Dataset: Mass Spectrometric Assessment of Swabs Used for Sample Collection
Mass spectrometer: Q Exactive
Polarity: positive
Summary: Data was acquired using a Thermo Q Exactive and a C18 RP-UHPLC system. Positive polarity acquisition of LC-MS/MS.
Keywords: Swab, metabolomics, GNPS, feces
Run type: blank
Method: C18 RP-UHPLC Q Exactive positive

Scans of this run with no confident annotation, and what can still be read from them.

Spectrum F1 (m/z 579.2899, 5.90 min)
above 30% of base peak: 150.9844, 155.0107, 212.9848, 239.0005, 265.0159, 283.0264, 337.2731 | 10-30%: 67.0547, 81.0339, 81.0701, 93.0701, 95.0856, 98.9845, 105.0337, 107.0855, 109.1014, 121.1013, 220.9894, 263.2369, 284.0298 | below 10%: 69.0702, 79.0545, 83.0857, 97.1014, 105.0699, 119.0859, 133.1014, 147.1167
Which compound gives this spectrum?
Best ion formula, uncertain: C27H48O11P+. This scan alone may not settle the call.

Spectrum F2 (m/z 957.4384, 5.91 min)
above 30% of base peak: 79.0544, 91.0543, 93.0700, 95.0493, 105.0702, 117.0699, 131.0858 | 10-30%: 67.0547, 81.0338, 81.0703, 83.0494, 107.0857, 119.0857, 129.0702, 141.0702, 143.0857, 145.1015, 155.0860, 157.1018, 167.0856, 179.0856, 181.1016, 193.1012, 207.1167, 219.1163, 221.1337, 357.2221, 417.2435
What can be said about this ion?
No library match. No formula scored well. Low-mass fragments fit 157.1018 C12H13+, 155.0860 C12H11+, 145.1015 C11H13+, 143.0857 C11H11+, 141.0702 C11H9+, 131.0858 C10H11+, 129.0702 C10H9+, 119.0857 C9H11+, 117.0699 C9H9+, 107.0857 C8H11+, 105.0702 C8H9+, 95.0493 C6H7O+, 93.0700 C7H9+, 91.0543 C7H7+, 83.0494 C5H7O+, 81.0703 C6H9+, 81.0338 C5H5O+, 79.0544 C6H7+, 67.0547 C5H7+. Possible markers: 91.0543 (benzyl or tropylium).

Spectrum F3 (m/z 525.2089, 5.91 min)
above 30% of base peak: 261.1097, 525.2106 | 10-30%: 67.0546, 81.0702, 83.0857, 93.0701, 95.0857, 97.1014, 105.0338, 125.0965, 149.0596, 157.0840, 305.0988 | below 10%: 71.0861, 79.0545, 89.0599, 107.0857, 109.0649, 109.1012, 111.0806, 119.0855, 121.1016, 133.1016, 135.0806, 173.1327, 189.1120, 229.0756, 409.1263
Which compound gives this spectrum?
Ion C27H34NaO9+, likely [M+Na]+ of C27H34O9; structure open.
Peak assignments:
  525.2106 C27H34NaO9+ precursor
  409.1263 C21H22NaO7+
  305.0988 C14H18NaO6+
  261.1097 C13H18NaO4+
  189.1120 C9H17O4+
  173.1327 C13H17+
  157.0840 C6H14NaO3+
  149.0596 C9H9O2+
  135.0806 C9H11O+
  133.1016 C10H13+
  125.0965 C8H13O+
  121.1016 C9H13+
  119.0855 C9H11+
  111.0806 C7H11O+
  109.1012 C8H13+
  109.0649 C7H9O+
  107.0857 C8H11+
  105.0338 C7H5O+
  97.1014 C7H13+
  95.0857 C7H11+
  93.0701 C7H9+
  89.0599 C4H9O2+
  83.0857 C6H11+
  81.0702 C6H9+
  79.0545 C6H7+
  71.0861 C5H11+
  67.0546 C5H7+

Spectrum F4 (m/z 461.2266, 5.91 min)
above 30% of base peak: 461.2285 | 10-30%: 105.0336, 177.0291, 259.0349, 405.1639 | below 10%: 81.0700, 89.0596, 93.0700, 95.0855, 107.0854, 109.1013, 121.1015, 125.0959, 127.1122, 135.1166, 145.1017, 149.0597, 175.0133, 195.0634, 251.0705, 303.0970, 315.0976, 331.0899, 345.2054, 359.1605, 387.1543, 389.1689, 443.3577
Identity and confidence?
Best ion formula, uncertain: C20H39NaO8P+. Another ion of the same compound would help confirm this.
Peak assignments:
  461.2285 C20H39NaO8P+ precursor
  405.1639 C16H31NaO8P+ (loss of C4H8)
  389.1689 C16H31NaO7P+ (loss of C4H8O)
  387.1543 C16H29NaO7P+ (loss of C4H10O)
  315.0976 C12H21NaO6P+
  303.0970 C11H21NaO6P+
  259.0349 C8H13NaO6P+
  195.0634 C8H12NaO4+
  177.0291 C4H11NaO4P+
  175.0133 C4H9NaO4P+
  149.0597 C9H9O2+
  145.1017 C11H13+
  135.1166 C10H15+
  127.1122 C8H15O+
  125.0959 C8H13O+
  121.1015 C9H13+
  109.1013 C8H13+
  107.0854 C8H11+
  105.0336 C7H5O+
  95.0855 C7H11+
  93.0700 C7H9+
  89.0596 C4H9O2+
  81.0700 C6H9+

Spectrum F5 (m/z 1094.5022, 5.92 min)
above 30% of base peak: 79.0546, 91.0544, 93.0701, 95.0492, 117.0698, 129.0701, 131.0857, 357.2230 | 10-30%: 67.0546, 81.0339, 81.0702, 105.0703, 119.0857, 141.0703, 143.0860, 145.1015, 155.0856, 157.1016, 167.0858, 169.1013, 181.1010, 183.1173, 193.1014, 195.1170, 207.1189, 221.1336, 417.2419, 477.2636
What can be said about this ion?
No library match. No formula scored well. Low-mass fragments fit 169.1013 C13H13+, 157.1016 C12H13+, 155.0856 C12H11+, 145.1015 C11H13+, 143.0860 C11H11+, 141.0703 C11H9+, 131.0857 C10H11+, 129.0701 C10H9+, 119.0857 C9H11+, 117.0698 C9H9+, 105.0703 C8H9+, 95.0492 C6H7O+, 93.0701 C7H9+, 91.0544 C7H7+, 81.0702 C6H9+, 81.0339 C5H5O+, 79.0546 C6H7+, 67.0546 C5H7+. Possible markers: 91.0544 (benzyl or tropylium).

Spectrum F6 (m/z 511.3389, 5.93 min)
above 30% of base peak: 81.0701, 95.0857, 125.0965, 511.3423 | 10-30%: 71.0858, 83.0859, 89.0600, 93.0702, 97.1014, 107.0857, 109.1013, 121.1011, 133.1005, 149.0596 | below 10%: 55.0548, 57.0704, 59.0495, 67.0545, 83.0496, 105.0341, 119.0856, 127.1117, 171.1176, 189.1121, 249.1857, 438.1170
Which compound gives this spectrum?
Best ion formula, uncertain: C30H48NaO5+. Another ion of the same compound would help confirm this.
Peak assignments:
  511.3423 C30H48NaO5+ precursor
  249.1857 C16H25O2+
  189.1121 C9H17O4+
  171.1176 C13H15+
  149.0596 C9H9O2+
  133.1005 C10H13+
  127.1117 C8H15O+
  125.0965 C8H13O+
  121.1011 C9H13+
  119.0856 C9H11+
  109.1013 C8H13+
  107.0857 C8H11+
  105.0341 C7H5O+
  97.1014 C7H13+
  95.0857 C7H11+
  93.0702 C7H9+
  83.0859 C6H11+
  83.0496 C5H7O+
  81.0701 C6H9+
  71.0858 C5H11+
  67.0545 C5H7+
  59.0495 C3H7O+
  57.0704 C4H9+
  55.0548 C4H7+

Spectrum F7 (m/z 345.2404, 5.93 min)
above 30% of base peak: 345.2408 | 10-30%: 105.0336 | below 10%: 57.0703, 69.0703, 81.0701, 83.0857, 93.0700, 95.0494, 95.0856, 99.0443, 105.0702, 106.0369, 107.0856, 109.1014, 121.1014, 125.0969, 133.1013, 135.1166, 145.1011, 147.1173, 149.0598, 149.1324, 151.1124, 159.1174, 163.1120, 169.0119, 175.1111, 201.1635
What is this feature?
Best ion formula, uncertain: C22H33O3+. Another ion of the same compound would help confirm this.
Peak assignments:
  345.2408 C22H33O3+ precursor
  201.1635 C15H21+
  175.1111 C12H15O+
  163.1120 C11H15O+
  159.1174 C12H15+
  151.1124 C10H15O+
  149.1324 C11H17+
  149.0598 C9H9O2+
  147.1173 C11H15+
  145.1011 C11H13+
  135.1166 C10H15+
  133.1013 C10H13+
  125.0969 C8H13O+
  121.1014 C9H13+
  109.1014 C8H13+
  107.0856 C8H11+
  105.0702 C8H9+
  105.0336 C7H5O+
  99.0443 C5H7O2+
  95.0856 C7H11+
  95.0494 C6H7O+
  93.0700 C7H9+
  83.0857 C6H11+
  81.0701 C6H9+
  69.0703 C5H9+
  57.0703 C4H9+

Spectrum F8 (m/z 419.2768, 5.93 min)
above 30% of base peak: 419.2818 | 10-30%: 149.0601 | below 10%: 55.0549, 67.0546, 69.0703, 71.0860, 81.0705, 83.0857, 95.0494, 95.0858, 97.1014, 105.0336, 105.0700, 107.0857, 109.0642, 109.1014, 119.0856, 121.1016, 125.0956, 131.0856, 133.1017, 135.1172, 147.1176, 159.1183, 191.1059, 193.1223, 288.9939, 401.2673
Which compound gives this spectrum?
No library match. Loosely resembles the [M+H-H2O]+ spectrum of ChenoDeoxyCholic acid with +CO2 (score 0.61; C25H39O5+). Ranked ion formulas (unconfirmed): C23H40NaO5+ 0.19; C20H39N2O7+ 0.11. Neutral losses: H2O to 401.2673. Low-mass fragments fit 147.1176 C11H15+, 135.1172 C10H15+, 133.1017 C10H13+, 131.0856 C10H11+, 121.1016 C9H13+, 119.0856 C9H11+, 109.1014 C8H13+, 107.0857 C8H11+, 105.0700 C8H9+, 97.1014 C7H13+, 95.0858 C7H11+, 95.0494 C6H7O+, 83.0857 C6H11+, 81.0705 C6H9+, 71.0860 C5H11+, 69.0703 C5H9+, 67.0546 C5H7+, 55.0549 C4H7+.

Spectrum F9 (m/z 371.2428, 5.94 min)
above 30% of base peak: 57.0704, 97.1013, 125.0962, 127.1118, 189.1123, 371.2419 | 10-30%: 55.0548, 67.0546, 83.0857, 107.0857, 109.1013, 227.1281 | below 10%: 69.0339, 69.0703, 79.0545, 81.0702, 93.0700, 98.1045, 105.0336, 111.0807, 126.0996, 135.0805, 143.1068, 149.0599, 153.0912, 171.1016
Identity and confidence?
Best ion formula, uncertain: C20H35O6+.
Peak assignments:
  371.2419 C20H35O6+ precursor
  227.1281 C12H19O4+
  189.1123 C9H17O4+
  171.1016 C9H15O3+
  153.0912 C9H13O2+
  143.1068 C8H15O2+
  135.0805 C9H11O+
  127.1118 C8H15O+
  125.0962 C8H13O+
  109.1013 C8H13+
  107.0857 C8H11+
  97.1013 C7H13+
  93.0700 C7H9+
  83.0857 C6H11+
  81.0702 C6H9+
  79.0545 C6H7+
  69.0703 C5H9+
  69.0339 C4H5O+
  67.0546 C5H7+
  57.0704 C4H9+
  55.0548 C4H7+

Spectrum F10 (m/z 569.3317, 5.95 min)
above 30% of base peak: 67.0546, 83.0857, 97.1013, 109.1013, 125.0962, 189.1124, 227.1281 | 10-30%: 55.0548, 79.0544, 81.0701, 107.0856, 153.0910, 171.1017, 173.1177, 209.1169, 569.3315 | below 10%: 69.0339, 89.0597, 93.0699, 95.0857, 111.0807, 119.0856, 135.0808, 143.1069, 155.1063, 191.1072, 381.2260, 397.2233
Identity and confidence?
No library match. Ranked ion formulas (unconfirmed): C30H49O10+ 0.84. Under C30H49O10+: main product ions: 397.2233 C21H33O7+, 381.2260 C21H33O6+, 227.1281 C12H19O4+, 209.1169 C12H17O3+, 191.1072 C12H15O2+, 189.1124 C9H17O4+, 173.1177 C9H17O3+, 171.1017 C9H15O3+, 155.1063 C9H15O2+, 153.0910 C9H13O2+, 143.1069 C8H15O2+, 135.0808 C9H11O+, 125.0962 C8H13O+, 119.0856 C9H11+, 111.0807 C7H11O+, 109.1013 C8H13+, 107.0856 C8H11+, 97.1013 C7H13+, 95.0857 C7H11+, 93.0699 C7H9+, 89.0597 C4H9O2+, 83.0857 C6H11+, 81.0701 C6H9+, 79.0544 C6H7+, 69.0339 C4H5O+, 67.0546 C5H7+, 55.0548 C4H7+.

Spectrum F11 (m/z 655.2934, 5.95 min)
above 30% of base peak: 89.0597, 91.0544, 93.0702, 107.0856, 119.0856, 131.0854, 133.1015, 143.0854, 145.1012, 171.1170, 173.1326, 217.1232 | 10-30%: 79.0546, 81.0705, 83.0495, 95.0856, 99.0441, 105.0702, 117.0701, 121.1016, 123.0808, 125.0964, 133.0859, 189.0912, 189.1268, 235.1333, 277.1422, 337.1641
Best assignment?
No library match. Ranked ion formulas (unconfirmed): C32H47O14+ 0.23; C30H48NaO14+ 0.09. Low-mass fragments fit 173.1326 C13H17+, 171.1170 C13H15+, 145.1012 C11H13+, 143.0854 C11H11+, 133.1015 C10H13+, 133.0859 C6H13O3+, 131.0854 C10H11+, 125.0964 C8H13O+, 123.0808 C8H11O+, 121.1016 C9H13+, 119.0856 C9H11+, 117.0701 C9H9+, 107.0856 C8H11+, 105.0702 C8H9+, 99.0441 C5H7O2+, 95.0856 C7H11+, 93.0702 C7H9+, 91.0544 C7H7+, 89.0597 C4H9O2+, 83.0495 C5H7O+, 81.0705 C6H9+, 79.0546 C6H7+. Possible markers: 133.0859 (polyethylene glycol unit), 91.0544 (benzyl or tropylium), 89.0597 (polyethylene glycol unit).

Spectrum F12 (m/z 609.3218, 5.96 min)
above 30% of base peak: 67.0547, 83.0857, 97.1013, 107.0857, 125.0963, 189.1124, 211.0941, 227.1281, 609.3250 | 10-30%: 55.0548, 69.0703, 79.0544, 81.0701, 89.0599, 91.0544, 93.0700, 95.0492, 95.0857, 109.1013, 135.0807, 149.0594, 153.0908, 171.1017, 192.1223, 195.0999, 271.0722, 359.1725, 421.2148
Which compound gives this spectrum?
Best ion formula, uncertain: C30H50NaO11+.
Peak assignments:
  609.3250 C30H50NaO11+ precursor
  227.1281 C12H19O4+
  211.0941 C9H16NaO4+
  195.0999 C9H16NaO3+
  189.1124 C9H17O4+
  171.1017 C9H15O3+
  153.0908 C9H13O2+
  149.0594 C9H9O2+
  135.0807 C9H11O+
  125.0963 C8H13O+
  109.1013 C8H13+
  107.0857 C8H11+
  97.1013 C7H13+
  95.0857 C7H11+
  95.0492 C6H7O+
  93.0700 C7H9+
  91.0544 C7H7+
  89.0599 C4H9O2+
  83.0857 C6H11+
  81.0701 C6H9+
  79.0544 C6H7+
  69.0703 C5H9+
  67.0547 C5H7+
  55.0548 C4H7+

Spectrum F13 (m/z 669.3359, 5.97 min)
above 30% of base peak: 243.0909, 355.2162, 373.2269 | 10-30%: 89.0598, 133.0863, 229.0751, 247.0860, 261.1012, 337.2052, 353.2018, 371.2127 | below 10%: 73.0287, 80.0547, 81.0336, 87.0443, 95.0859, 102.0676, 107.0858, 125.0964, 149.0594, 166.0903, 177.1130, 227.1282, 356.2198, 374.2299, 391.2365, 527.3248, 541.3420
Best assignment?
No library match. No formula scored well. Low-mass fragments fit 133.0863 C6H13O3+, 89.0598 C4H9O2+, 73.0287 C3H5O2+. Possible markers: 89.0598 (polyethylene glycol unit).

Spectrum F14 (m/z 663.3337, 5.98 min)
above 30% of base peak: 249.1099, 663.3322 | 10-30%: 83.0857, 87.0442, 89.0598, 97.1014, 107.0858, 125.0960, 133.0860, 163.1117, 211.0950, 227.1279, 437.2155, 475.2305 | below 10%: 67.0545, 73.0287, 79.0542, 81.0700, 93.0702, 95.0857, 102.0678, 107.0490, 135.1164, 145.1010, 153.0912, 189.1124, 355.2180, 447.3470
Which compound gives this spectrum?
Ion C33H52NaO12+, likely [M+Na]+ of C33H52O12; structure open. Another ion of the same compound would help confirm this.
Peak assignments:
  663.3322 C33H52NaO12+ precursor
  475.2305 C24H36NaO8+
  447.3470 C28H47O4+
  249.1099 C12H18NaO4+
  227.1279 C12H19O4+
  211.0950 C9H16NaO4+
  189.1124 C9H17O4+
  163.1117 C11H15O+
  153.0912 C9H13O2+
  145.1010 C11H13+
  135.1164 C10H15+
  133.0860 C6H13O3+
  125.0960 C8H13O+
  107.0858 C8H11+
  107.0490 C7H7O+
  97.1014 C7H13+
  95.0857 C7H11+
  93.0702 C7H9+
  89.0598 C4H9O2+
  87.0442 C4H7O2+
  83.0857 C6H11+
  81.0700 C6H9+
  79.0542 C6H7+
  73.0287 C3H5O2+
  67.0545 C5H7+

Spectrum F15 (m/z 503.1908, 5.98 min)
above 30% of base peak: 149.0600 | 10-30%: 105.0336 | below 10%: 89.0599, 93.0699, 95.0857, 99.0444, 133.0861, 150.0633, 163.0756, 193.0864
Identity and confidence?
Best ion formula, uncertain: C26H31O10+.
Peak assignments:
  193.0864 C11H13O3+
  163.0756 C10H11O2+
  149.0600 C9H9O2+
  105.0336 C7H5O+
  99.0444 C5H7O2+
  89.0599 C4H9O2+

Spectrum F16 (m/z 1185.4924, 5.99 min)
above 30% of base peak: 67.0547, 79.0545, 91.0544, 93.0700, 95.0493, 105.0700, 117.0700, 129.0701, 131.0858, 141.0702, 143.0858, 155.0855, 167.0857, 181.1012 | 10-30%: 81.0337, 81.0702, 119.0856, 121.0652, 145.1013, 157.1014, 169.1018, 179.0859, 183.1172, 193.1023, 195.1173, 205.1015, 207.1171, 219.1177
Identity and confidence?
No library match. No formula scored well. Low-mass fragments fit 169.1018 C13H13+, 157.1014 C12H13+, 155.0855 C12H11+, 145.1013 C11H13+, 143.0858 C11H11+, 141.0702 C11H9+, 131.0858 C10H11+, 129.0701 C10H9+, 121.0652 C8H9O+, 119.0856 C9H11+, 117.0700 C9H9+, 105.0700 C8H9+, 95.0493 C6H7O+, 93.0700 C7H9+, 91.0544 C7H7+, 81.0702 C6H9+, 81.0337 C5H5O+, 79.0545 C6H7+, 67.0547 C5H7+. Possible markers: 91.0544 (benzyl or tropylium).

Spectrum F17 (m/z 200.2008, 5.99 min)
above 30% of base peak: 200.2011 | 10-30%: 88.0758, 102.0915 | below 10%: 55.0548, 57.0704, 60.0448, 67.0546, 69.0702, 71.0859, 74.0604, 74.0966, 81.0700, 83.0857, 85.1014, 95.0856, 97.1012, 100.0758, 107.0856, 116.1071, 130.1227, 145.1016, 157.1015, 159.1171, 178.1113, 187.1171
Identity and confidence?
[M+H]+ of C12H25NO; probably Dodecanamide, CCCCCCCCCCCC(N)=O or a near isomer. Likely class: Fatty Acyls.
Peak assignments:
  200.2011 C12H26NO+ precursor
  130.1227 C7H16NO+ (loss of C5H10)
  116.1071 C6H14NO+ (loss of C6H12)
  107.0856 C8H11+ (loss of C4H15NO)
  102.0915 C5H12NO+ (loss of C7H14)
  100.0758 C5H10NO+
  97.1012 C7H13+
  95.0856 C7H11+
  88.0758 C4H10NO+
  85.1014 C6H13+
  83.0857 C6H11+
  81.0700 C6H9+
  74.0966 C4H12N+
  74.0604 C3H8NO+
  71.0859 C5H11+
  69.0702 C5H9+
  67.0546 C5H7+
  60.0448 C2H6NO+
  57.0704 C4H9+
  55.0548 C4H7+
Candidates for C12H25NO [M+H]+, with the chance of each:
  Dodecanamide, CCCCCCCCCCCC(N)=O 0.75
  something else 0.25

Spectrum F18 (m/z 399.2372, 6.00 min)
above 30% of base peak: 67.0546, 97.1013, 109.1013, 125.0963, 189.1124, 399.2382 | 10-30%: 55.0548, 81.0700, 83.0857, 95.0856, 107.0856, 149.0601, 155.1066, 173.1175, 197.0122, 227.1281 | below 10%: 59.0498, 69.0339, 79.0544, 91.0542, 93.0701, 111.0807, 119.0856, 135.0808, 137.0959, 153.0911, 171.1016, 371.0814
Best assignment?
Ion C21H35O7+, likely [M+H]+ of C21H34O7; structure open.
Peak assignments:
  399.2382 C21H35O7+ precursor
  227.1281 C12H19O4+
  189.1124 C9H17O4+
  173.1175 C9H17O3+
  171.1016 C9H15O3+
  155.1066 C9H15O2+
  153.0911 C9H13O2+
  149.0601 C9H9O2+
  137.0959 C9H13O+
  135.0808 C9H11O+
  125.0963 C8H13O+
  119.0856 C9H11+
  111.0807 C7H11O+
  109.1013 C8H13+
  107.0856 C8H11+
  97.1013 C7H13+
  95.0856 C7H11+
  93.0701 C7H9+
  91.0542 C7H7+
  83.0857 C6H11+
  81.0700 C6H9+
  79.0544 C6H7+
  69.0339 C4H5O+
  67.0546 C5H7+
  59.0498 C3H7O+
  55.0548 C4H7+

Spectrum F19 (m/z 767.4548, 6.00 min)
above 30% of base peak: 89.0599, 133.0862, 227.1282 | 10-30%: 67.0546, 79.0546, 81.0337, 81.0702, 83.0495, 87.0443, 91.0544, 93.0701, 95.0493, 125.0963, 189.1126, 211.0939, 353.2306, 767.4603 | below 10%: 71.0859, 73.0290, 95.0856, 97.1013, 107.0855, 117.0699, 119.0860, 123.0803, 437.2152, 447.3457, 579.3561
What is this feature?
Best ion formula, uncertain: C39H68NaO13+. Another ion of the same compound would help confirm this.
Peak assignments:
  767.4603 C39H68NaO13+ precursor
  437.2152 C21H34NaO8+
  353.2306 C18H34NaO5+
  227.1282 C12H19O4+
  211.0939 C9H16NaO4+
  189.1126 C9H17O4+
  133.0862 C6H13O3+
  125.0963 C8H13O+
  123.0803 C8H11O+
  119.0860 C9H11+
  117.0699 C9H9+
  107.0855 C8H11+
  97.1013 C7H13+
  95.0856 C7H11+
  95.0493 C6H7O+
  93.0701 C7H9+
  91.0544 C7H7+
  89.0599 C4H9O2+
  87.0443 C4H7O2+
  83.0495 C5H7O+
  81.0702 C6H9+
  81.0337 C5H5O+
  79.0546 C6H7+
  73.0290 C3H5O2+
  71.0859 C5H11+
  67.0546 C5H7+
